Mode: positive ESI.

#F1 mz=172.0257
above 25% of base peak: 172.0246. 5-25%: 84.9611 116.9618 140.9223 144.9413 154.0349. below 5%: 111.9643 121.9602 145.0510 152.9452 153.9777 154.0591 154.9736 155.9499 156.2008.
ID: Likely inorganic or metal-containing ion. tR 18.3 min.

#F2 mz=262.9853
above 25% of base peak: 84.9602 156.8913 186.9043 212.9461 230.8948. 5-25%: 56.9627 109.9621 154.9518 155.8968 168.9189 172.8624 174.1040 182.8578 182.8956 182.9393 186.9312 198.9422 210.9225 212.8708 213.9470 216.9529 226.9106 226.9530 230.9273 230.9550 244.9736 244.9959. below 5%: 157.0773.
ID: Likely inorganic or metal-containing ion. tR 18.6 min.

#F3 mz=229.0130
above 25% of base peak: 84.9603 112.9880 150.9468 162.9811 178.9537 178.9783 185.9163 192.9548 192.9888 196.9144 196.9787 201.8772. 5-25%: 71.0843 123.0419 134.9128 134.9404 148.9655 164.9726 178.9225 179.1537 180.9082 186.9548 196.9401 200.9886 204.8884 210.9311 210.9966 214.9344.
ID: Likely inorganic or metal-containing ion. tR 18.7 min.

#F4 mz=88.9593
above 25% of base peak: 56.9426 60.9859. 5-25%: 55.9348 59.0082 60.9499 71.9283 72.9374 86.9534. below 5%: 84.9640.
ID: Likely inorganic or metal-containing ion. tR 18.8 min.

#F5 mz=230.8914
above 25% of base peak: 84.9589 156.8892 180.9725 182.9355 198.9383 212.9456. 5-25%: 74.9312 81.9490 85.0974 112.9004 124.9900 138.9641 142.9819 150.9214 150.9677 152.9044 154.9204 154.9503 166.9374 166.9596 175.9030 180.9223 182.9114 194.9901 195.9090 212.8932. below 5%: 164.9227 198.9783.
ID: Best ion formula, uncertain: C4HBrNaO5+. Some main peaks are unassigned, so the spectrum may be mixed. tR 18.9 min.

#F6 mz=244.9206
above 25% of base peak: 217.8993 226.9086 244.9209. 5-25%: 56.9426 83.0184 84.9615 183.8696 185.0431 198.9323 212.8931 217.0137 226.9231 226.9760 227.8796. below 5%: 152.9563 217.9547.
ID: Likely inorganic or metal-containing ion. tR 19.4 min.

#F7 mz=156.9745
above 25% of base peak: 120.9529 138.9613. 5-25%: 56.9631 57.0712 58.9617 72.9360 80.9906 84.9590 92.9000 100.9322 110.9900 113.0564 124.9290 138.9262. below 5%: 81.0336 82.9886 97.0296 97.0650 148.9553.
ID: Likely inorganic or metal-containing ion. tR 19.9 min.

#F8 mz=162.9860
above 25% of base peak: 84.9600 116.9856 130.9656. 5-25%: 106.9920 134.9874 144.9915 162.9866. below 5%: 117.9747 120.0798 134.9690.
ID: Likely inorganic or metal-containing ion. tR 20.9 min.

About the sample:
Species: Mus musculus
Mass spectrometer: 6545 Q-TOF LC/MS
Study design: Bronchoalveolar lavage fluid from mice with or without induced acute respiratory distress syndrome (ARDS) was profiled by untargeted LC-MS/MS. ARDS mice received sham, LPS, or engineered extracellular vesicles (IL4 or IL10) treatments, compared with healthy controls.
Material: bronchoalveolar lavage fluid
Treatment: ARDS, LPS
Extract: chloroform-methanol-water (1:3:1)
Latitude and longitude as deposited: 40.00 N, 83.02 W
Health: ARDS
Title: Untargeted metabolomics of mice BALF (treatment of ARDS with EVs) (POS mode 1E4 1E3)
